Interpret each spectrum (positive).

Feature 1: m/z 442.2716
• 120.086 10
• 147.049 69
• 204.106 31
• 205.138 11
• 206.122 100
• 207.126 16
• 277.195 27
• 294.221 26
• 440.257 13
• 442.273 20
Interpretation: Composition C25H36N3O4+; not identified further. This scan alone may not settle the call. Much of the strong signal is not assigned to this ion. RT = 212 s

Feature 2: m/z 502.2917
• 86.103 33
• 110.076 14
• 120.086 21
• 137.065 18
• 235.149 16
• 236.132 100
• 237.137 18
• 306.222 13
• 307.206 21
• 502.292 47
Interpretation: Tentative composition C27H40N3O6+. RT = 212 s.
Peak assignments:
  235.149 C18H19+
  502.292 C27H40N3O6+ (precursor)
Structure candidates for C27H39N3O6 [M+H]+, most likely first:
  COc1cc(CCC(=O)NCCCN(CCCCN)C(=O)CCc2ccc(O)c(OC)c2)ccc1O (in silico), p=9%
  COc1cc(CCC(=O)NCCCCNCCCNC(=O)CCc2ccc(O)c(OC)c2)ccc1O (in silico), p=4%
  something else, p=87%

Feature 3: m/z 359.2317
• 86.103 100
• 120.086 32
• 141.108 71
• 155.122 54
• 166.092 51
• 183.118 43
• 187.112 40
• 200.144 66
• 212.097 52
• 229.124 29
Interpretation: Tentative composition C16H31N4O5+. This scan alone may not settle the call. Much of the strong signal is not assigned to this ion. RT = 197 s

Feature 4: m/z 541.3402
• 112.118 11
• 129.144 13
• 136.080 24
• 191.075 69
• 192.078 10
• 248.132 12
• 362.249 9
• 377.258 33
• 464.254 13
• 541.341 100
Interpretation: Likely formula C30H44N4O5 ([M+H]+, ion C30H45N4O5+). RT = 198 s.
Peak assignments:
  464.254 C27H34N3O4+ (C3H11NO lost)
  541.341 C30H45N4O5+ (precursor)

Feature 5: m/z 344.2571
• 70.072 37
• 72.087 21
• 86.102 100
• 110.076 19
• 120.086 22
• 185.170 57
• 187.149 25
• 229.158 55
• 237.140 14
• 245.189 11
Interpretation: Likely formula C17H33N3O4 ([M+H]+, ion C17H34N3O4+). Much of the strong signal is not assigned to this ion. RT = 207 s

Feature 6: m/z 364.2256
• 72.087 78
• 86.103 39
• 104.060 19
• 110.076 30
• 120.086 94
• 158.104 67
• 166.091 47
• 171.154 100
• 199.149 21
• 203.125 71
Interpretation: Tentative composition C19H30N3O4+. Much of the strong signal is not assigned to this ion. RT = 206 s

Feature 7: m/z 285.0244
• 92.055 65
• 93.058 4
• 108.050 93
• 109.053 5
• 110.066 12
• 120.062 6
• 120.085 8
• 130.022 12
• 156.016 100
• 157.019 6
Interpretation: Tentative composition C10H10ClN4O2S+. This scan alone may not settle the call. Much of the strong signal is not assigned to this ion. RT = 204 s

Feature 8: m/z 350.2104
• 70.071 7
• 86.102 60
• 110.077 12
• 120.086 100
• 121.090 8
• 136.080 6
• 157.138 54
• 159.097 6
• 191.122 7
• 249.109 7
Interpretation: Composition C18H28N3O4+; not identified further. This scan alone may not settle the call. Much of the strong signal is not assigned to this ion. RT = 219 s

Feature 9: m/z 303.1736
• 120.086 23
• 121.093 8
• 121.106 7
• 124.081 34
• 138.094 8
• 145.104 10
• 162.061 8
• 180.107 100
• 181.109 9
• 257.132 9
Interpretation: Tentative composition C17H23N2O3+. This scan alone may not settle the call. Much of the strong signal is not assigned to this ion. RT = 227 s

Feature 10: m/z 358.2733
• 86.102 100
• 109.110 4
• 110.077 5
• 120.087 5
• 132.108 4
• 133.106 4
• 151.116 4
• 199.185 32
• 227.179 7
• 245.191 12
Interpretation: Tentative composition C18H36N3O4+. Much of the strong signal is not assigned to this ion. RT = 225 s

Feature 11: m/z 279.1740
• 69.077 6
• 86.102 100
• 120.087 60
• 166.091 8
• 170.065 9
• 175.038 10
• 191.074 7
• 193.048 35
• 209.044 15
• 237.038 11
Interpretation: Tentative composition C15H23N2O3+. This scan alone may not settle the call. Much of the strong signal is not assigned to this ion. RT = 194 s

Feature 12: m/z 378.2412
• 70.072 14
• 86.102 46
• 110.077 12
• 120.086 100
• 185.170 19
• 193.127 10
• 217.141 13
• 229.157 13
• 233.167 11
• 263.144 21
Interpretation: Tentative composition C20H32N3O4+. Much of the strong signal is not assigned to this ion. RT = 220 s

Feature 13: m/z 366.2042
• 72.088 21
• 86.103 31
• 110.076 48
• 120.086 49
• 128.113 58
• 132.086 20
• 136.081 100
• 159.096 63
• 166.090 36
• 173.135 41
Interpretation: Tentative composition C18H28N3O5+. Much of the strong signal is not assigned to this ion. RT = 193 s

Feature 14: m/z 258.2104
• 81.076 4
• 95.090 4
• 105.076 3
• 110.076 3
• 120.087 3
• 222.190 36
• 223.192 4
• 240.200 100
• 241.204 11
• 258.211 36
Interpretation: Neutral losses: H2O to 240.200, 2 H2O to 222.190. RT = 195 s

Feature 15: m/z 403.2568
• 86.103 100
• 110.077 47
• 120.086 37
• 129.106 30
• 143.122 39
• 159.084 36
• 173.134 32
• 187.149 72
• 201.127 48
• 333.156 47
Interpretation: Tentative composition C18H35N4O6+. This scan alone may not settle the call. Much of the strong signal is not assigned to this ion. RT = 208 s

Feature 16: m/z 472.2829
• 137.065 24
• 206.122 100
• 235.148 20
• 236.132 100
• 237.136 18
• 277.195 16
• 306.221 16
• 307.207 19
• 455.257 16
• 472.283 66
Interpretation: Tentative composition C26H38N3O5+. RT = 207 s.
Peak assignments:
  235.148 C18H19+
  307.207 C22H27O+
  455.257 C26H35N2O5+ (NH3 lost)
  472.283 C26H38N3O5+ (precursor)
Structure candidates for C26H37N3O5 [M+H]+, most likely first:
  COc1cc(CCC(=O)NCCCN(CCCCN)C(=O)CCc2ccc(O)cc2)ccc1O (in silico), p=7%
  COc1cc(CCC(=O)NCCCCNCCCNC(=O)CCc2ccc(O)cc2)ccc1O (in silico), p=3%
  something else, p=90%

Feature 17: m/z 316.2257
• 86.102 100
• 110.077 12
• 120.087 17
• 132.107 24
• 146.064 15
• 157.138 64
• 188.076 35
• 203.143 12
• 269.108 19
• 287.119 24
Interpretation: Likely formula C15H29N3O4 ([M+H]+, ion C15H30N3O4+). Much of the strong signal is not assigned to this ion. RT = 199 s

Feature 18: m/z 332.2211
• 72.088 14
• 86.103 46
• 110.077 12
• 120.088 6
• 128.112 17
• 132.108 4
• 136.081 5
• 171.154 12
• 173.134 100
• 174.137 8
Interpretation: Tentative composition C15H30N3O5+. Much of the strong signal is not assigned to this ion. RT = 196 s

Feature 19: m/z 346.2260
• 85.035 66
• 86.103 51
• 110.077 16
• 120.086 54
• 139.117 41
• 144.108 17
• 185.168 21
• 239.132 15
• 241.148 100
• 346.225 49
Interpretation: Tentative composition C17H32NO6+. Much of the strong signal is not assigned to this ion. RT = 219 s

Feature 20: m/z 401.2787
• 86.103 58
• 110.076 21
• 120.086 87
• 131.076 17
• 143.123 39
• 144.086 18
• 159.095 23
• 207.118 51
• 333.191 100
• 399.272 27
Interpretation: Composition C19H37N4O5+; not identified further. This scan alone may not settle the call. Much of the strong signal is not assigned to this ion. RT = 223 s

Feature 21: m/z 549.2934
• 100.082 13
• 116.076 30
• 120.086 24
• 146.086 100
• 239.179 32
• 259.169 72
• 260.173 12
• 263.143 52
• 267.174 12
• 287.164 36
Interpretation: Tentative composition C27H41N4O8+. RT = 224 s.
Peak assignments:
  239.179 C18H23+

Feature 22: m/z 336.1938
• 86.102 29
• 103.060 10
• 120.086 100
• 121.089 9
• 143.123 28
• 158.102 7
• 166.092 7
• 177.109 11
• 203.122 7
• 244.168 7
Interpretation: Composition C17H26N3O4+; not identified further. Much of the strong signal is not assigned to this ion. RT = 217 s

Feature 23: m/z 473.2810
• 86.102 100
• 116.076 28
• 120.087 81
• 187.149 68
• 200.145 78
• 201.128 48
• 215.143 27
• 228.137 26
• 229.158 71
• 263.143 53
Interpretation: Likely formula C22H40N4O5S ([M+H]+, ion C22H41N4O5S+). This scan alone may not settle the call. RT = 229 s.
Peak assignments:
  187.149 C14H19+
  200.145 C14H18N+
  201.128 C14H17O+

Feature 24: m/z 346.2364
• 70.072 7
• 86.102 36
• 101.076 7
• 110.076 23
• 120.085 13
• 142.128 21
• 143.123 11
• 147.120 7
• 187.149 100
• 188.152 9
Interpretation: Tentative composition C16H32N3O5+. This scan alone may not settle the call. RT = 196 s

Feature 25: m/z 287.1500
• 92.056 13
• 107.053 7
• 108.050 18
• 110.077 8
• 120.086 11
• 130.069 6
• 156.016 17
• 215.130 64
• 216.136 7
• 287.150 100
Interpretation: Tentative composition C12H24NaO6+. This scan alone may not settle the call. RT = 211 s

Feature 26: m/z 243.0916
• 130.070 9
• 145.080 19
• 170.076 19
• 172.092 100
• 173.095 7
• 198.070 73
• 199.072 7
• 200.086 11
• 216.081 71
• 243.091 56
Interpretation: [M+H]+ of C12H10N4O2, probably lumichrome, Cc1cc2nc3[nH]c(=O)[nH]c(=O)c3nc2cc1C. Much of the strong signal is not assigned to this ion. RT = 226 s

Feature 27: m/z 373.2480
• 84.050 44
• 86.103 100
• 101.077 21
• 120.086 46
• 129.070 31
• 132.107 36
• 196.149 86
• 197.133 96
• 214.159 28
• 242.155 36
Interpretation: Tentative composition C17H33N4O5+. Much of the strong signal is not assigned to this ion. RT = 199 s

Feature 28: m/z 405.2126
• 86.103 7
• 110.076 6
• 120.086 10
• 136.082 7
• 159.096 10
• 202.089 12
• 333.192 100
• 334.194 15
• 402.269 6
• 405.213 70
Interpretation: Likely formula C17H34O9 ([M+Na]+, ion C17H34NaO9+). RT = 224 s.
Structure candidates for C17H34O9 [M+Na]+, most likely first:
  CCOCCOCCOCCOCCOCCOCCOCCC(=O)O, p=24%
  something else, p=76%

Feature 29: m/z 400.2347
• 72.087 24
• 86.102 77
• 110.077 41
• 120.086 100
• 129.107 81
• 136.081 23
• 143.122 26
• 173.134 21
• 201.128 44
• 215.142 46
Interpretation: Low-mass fragments fit 173.134 C13H17+. RT = 191 s

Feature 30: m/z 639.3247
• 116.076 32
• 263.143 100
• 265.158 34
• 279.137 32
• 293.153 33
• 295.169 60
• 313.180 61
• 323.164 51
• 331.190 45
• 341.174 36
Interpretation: Tentative composition C30H47N4O11+. RT = 214 s.
Structure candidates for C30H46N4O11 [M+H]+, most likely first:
  CC(C)CC(NC(=O)C(NCC(=O)C(O)C(O)C(O)CO)C(C)O)C(=O)NC(Cc1ccccc1)C(=O)N1CCCC1C(=O)O (in silico), p=14%
  something else, p=86%

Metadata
Source: Mus musculus
Acquired on: impact
Study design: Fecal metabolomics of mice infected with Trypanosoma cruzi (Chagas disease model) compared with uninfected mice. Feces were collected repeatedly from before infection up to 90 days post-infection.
Method: LC-MS C18 positive ESI, maXis Impact
Extract: 50% methanol
Time: day 21 post-infection
Latitude and longitude as deposited: 32.84 N, 117.26 W
Material: feces
Health: Chagas disease (infected)
Treatment: Trypanosoma cruzi infection (CL+Luc)
Infection phase: post
MassIVE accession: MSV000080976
